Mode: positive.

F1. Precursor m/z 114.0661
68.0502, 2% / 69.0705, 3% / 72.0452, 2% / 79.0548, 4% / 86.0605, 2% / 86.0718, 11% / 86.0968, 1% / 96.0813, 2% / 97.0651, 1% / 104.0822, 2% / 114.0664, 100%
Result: [M+H]+ of C4H7N3O; a weak lead is Creatinine, CN1CC(=O)NC1=N or something close to it. Retention time: 0.0 min.

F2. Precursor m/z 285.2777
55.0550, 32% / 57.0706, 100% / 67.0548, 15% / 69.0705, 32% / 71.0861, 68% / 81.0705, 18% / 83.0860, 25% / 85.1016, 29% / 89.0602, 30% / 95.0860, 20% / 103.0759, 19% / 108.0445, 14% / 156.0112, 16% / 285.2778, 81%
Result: [M+H]+ of C18H36O2; a weak lead is stearic acid, CCCCCCCCCCCCCCCCCC(=O)O or something close to it. Retention time: 0.0 min.
Peak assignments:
- 55.0550 C4H7+
- 57.0706 C4H9+
- 67.0548 C5H7+
- 69.0705 C5H9+
- 71.0861 C5H11+
- 81.0705 C6H9+
- 83.0860 C6H11+
- 85.1016 C6H13+
- 95.0860 C7H11+
- 103.0759 C5H11O2+
- 285.2778 C18H37O2+ precursor
Possible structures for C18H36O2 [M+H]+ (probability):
- stearic acid, CCCCCCCCCCCCCCCCCC(=O)O (0.51)
- ethyl hexadecanoate, CCCCCCCCCCCCCCCC(=O)OCC (0.06)
- something else (0.43)

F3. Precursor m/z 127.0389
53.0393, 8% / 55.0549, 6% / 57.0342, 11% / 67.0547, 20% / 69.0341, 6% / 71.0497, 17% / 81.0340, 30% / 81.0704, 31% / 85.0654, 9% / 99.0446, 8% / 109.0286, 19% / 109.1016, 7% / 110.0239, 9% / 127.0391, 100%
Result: The ion is C6H7O3+. Retention time: 0.0 min.
Peak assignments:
- 53.0393 C4H5+
- 55.0549 C4H7+
- 57.0342 C3H5O+
- 69.0341 C4H5O+
- 71.0497 C4H7O+
- 81.0340 C5H5O+
- 99.0446 C5H7O2+
- 109.0286 C6H5O2+
- 127.0391 C6H7O3+ precursor

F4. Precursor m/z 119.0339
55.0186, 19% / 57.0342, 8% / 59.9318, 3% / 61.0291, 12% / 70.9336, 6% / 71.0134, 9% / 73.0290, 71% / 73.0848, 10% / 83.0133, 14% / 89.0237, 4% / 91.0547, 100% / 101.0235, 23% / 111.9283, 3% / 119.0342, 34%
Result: Ion C4H7O4+, likely [M+H]+ of C4H6O4; structure open. Retention time: 0.0 min.
Peak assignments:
- 55.0186 C3H3O+
- 57.0342 C3H5O+
- 61.0291 C2H5O2+
- 71.0134 C3H3O2+
- 73.0290 C3H5O2+
- 83.0133 C4H3O2+
- 101.0235 C4H5O3+
- 119.0342 C4H7O4+ precursor

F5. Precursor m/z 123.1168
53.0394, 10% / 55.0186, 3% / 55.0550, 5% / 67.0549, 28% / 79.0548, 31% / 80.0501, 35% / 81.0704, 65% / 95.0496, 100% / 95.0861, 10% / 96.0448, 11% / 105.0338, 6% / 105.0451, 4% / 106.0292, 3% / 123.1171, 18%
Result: The ion is C9H15+. Retention time: 0.1 min.

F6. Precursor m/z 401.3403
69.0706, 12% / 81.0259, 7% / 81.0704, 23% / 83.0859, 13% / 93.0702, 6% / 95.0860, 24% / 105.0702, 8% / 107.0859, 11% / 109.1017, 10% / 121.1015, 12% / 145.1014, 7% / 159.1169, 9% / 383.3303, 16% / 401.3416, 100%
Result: The ion is C27H45O2+. A better scan would help confirm this. Retention time: 0.1 min.
Peak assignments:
- 69.0706 C5H9+
- 81.0704 C6H9+
- 83.0859 C6H11+
- 93.0702 C7H9+
- 95.0860 C7H11+
- 105.0702 C8H9+
- 107.0859 C8H11+
- 109.1017 C8H13+
- 121.1015 C9H13+
- 145.1014 C11H13+
- 159.1169 C12H15+
- 383.3303 C27H43O+
- 401.3416 C27H45O2+ precursor

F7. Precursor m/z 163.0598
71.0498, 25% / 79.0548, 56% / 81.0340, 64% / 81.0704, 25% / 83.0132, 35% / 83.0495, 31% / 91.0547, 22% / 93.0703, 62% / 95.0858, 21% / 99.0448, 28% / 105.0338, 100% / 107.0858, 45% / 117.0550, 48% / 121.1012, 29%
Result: The ion is C6H11O5+. Retention time: 0.1 min.

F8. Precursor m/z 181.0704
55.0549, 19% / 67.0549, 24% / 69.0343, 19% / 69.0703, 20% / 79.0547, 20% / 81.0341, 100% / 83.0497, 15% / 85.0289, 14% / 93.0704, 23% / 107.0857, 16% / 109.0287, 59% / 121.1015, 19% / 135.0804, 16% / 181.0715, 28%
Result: [M+H]+ of C6H12O6; a weak lead is myo-Inositol, OC1C(O)C(O)C(O)C(O)C1O or something close to it. Likely class: Organooxygen compounds. Retention time: 0.1 min.
Peak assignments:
- 55.0549 C4H7+
- 67.0549 C5H7+
- 69.0343 C4H5O+
- 69.0703 C5H9+
- 81.0341 C5H5O+
- 83.0497 C5H7O+
- 85.0289 C4H5O2+
- 109.0287 C6H5O2+
- 181.0715 C6H13O6+ precursor
Possible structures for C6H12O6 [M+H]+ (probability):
- myo-Inositol, OC1C(O)C(O)C(O)C(O)C1O (0.64)
- something else (0.36)

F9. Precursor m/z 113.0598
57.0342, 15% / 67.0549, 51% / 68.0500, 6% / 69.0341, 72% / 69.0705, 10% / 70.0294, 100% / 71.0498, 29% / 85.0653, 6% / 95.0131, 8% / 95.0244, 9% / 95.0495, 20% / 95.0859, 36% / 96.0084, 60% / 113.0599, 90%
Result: The ion is C6H9O2+. Retention time: 0.1 min.
Peak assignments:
- 57.0342 C3H5O+
- 67.0549 C5H7+
- 69.0341 C4H5O+
- 69.0705 C5H9+
- 71.0498 C4H7O+
- 85.0653 C5H9O+
- 95.0495 C6H7O+
- 113.0599 C6H9O2+ precursor
Possible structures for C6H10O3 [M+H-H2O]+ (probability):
- (Hydroxyethyl)methacrylate, C=C(C)C(=O)OCCO (0.14)
- something else (0.86)

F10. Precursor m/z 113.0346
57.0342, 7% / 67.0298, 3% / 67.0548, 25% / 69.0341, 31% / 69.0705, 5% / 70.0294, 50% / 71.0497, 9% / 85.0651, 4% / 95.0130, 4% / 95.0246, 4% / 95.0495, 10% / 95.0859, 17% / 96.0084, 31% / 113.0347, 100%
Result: [M+H]+ of C4H4N2O2; best candidate, uncertain: Uracil, O=c1cc[nH]c(=O)[nH]1. Retention time: 0.1 min.

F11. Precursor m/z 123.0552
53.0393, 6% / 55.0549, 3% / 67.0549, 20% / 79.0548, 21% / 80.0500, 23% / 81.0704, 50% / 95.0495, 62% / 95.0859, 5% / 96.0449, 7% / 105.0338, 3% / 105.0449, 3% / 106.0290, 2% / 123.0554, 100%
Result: The ion is C6H7N2O+. Retention time: 0.1 min.

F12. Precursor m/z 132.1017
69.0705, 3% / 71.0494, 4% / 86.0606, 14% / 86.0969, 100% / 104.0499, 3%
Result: [M+H]+ of C6H13NO2; probably Leucine, CC(C)CC(N)C(=O)O or a near isomer. Retention time: 0.2 min.
Peak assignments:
- 86.0606 C4H8NO+
- 86.0969 C5H12N+
Possible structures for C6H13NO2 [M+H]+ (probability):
- Leucine, CC(C)CC(N)C(=O)O (0.80)
- something else (0.20)

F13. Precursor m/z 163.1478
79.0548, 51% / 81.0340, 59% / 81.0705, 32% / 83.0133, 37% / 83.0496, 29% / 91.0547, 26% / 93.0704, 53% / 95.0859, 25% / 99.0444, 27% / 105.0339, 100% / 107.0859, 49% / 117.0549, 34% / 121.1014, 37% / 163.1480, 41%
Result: The ion is C12H19+. Retention time: 0.2 min.

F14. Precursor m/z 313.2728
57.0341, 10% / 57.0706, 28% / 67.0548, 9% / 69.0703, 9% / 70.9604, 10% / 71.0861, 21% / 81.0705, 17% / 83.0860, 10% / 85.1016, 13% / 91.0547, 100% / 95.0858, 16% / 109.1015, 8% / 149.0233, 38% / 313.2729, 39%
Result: Tentatively the lipid MG 16:0 (C19H38O4, [M+H-H2O]+). Retention time: 0.2 min.
Peak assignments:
- 57.0341 C3H5O+
- 57.0706 C4H9+
- 67.0548 C5H7+
- 69.0703 C5H9+
- 71.0861 C5H11+
- 81.0705 C6H9+
- 83.0860 C6H11+
- 85.1016 C6H13+
- 91.0547 C7H7+
- 95.0858 C7H11+
- 109.1015 C8H13+
- 313.2729 C19H37O3+ precursor

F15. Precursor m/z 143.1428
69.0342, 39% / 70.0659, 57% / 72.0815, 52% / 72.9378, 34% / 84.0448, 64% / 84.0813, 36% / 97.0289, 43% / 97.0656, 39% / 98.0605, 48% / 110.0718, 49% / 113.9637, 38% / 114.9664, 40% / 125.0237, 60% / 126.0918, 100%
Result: Low-mass fragments fit 84.0813 C5H10N+, 72.0815 C4H10N+, 70.0659 C4H8N+. Retention time: 0.2 min.

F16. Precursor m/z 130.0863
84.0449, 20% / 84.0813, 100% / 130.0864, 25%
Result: [M+H]+ of C6H11NO2; best candidate, uncertain: Pipecolic acid, O=C(O)C1CCCCN1. Likely class: Carboxylic acids and derivatives. Retention time: 0.2 min.
Peak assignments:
- 84.0449 C4H6NO+
- 84.0813 C5H10N+
- 130.0864 C6H12NO2+ precursor
Possible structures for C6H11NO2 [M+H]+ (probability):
- Pipecolic acid, O=C(O)C1CCCCN1 (0.70)
- something else (0.30)

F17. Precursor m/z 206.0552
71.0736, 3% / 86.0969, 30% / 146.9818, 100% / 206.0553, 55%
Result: Likely Phosphocholine, C[N+](C)(C)CCOP(=O)([O-])O (C5H14NO4P, [M+Na]+). Retention time: 0.2 min.
Peak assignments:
- 86.0969 C5H12N+
- 146.9818 C2H5NaO4P+
- 206.0553 C5H14NNaO4P+ precursor
Possible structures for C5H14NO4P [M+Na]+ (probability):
- Phosphocholine, C[N+](C)(C)CCOP(=O)([O-])O (0.90)
- something else (0.10)

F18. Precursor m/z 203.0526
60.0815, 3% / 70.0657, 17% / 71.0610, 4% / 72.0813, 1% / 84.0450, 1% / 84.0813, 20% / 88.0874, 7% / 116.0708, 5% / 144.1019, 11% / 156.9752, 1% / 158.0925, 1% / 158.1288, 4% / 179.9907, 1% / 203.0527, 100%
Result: Not annotated. Retention time: 0.2 min.

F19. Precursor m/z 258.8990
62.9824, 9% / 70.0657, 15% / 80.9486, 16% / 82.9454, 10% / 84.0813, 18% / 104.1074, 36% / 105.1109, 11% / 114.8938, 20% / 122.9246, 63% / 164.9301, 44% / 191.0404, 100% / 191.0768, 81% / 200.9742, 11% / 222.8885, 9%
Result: Probably not a sample metabolite as such: salt cluster ion, C3H3O6Na2K2+. A better scan would help confirm this. Retention time: 0.2 min.

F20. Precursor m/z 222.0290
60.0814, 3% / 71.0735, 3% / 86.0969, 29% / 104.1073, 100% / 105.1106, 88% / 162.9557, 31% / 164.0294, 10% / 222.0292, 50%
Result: Likely Phosphocholine, C[N+](C)(C)CCOP(=O)([O-])O (C5H14NO4P, [M+K]+). Retention time: 0.2 min.
Peak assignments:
- 86.0969 C5H12N+
- 104.1073 C5H14NO+ choline
- 162.9557 C2H5KO4P+
- 222.0292 C5H14KNO4P+ precursor
Possible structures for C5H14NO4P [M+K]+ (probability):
- Phosphocholine, C[N+](C)(C)CCOP(=O)([O-])O (0.81)
- something else (0.19)

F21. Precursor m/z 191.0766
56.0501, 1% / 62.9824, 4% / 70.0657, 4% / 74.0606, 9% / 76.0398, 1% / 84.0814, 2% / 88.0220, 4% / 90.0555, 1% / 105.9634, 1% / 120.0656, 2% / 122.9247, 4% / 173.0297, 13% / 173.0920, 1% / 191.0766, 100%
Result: Low-mass fragments fit 120.0656 C4H10NO3+, 90.0555 C3H8NO2+, 76.0398 C2H6NO2+. Retention time: 0.3 min.

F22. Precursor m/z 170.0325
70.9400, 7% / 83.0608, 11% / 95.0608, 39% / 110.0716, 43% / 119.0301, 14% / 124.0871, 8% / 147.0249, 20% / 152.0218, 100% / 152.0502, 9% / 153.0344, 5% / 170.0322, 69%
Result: Mass differences fit H2O to 152.0218. Retention time: 0.3 min.

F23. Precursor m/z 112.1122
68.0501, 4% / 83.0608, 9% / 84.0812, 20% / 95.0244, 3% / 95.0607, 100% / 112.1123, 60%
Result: The ion is C7H14N+. May be an in-source fragment. Retention time: 0.3 min.

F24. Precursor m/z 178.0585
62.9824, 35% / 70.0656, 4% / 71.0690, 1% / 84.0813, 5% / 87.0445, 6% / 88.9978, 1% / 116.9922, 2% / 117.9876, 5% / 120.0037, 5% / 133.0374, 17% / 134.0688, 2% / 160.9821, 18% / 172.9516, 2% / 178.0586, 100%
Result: The ion is C6H9N3NaO2+. Retention time: 0.3 min.

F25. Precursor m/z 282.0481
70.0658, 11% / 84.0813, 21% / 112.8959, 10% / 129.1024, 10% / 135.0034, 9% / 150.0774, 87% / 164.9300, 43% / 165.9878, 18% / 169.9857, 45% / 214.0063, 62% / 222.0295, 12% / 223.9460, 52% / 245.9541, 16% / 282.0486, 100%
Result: Low-mass fragments fit 70.0658 C4H8N+. Retention time: 0.3 min.

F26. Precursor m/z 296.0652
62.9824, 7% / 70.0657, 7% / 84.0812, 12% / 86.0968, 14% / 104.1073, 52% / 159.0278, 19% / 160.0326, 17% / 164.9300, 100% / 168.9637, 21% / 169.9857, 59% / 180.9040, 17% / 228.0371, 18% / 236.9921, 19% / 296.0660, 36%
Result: Best ion formula, uncertain: C8H20KNO6P+. Retention time: 0.3 min.

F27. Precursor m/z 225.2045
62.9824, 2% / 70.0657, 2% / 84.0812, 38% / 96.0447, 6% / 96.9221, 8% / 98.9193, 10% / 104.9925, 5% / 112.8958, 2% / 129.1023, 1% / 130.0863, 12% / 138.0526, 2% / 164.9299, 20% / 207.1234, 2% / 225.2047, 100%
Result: The ion is C10H26N4Na+. Another ion of the same compound would help confirm this. Retention time: 0.3 min.

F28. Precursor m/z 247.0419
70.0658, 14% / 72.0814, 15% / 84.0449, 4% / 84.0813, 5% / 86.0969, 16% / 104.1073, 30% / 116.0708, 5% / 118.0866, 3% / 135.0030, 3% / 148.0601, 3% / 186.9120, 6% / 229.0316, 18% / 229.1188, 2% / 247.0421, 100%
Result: Formula candidates: C5H15N2O5S2+, score 0.27. Mass differences fit H2O to 229.0316. Retention time: 0.3 min.

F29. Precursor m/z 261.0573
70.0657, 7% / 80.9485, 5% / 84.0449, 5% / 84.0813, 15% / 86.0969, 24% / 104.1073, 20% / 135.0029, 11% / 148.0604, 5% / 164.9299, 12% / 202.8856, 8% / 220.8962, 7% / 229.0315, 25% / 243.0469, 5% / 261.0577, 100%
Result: Mass differences fit CH4O to 229.0315. Retention time: 0.3 min.

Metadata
Organism: Golden Syrian hamster
Instrument: Q Exactive Plus
Run details: material: gut; treatment: antibiotics; method: C8 column, positive mode, Q Exactive Plus; health: infected with Leishmania donovani
Title: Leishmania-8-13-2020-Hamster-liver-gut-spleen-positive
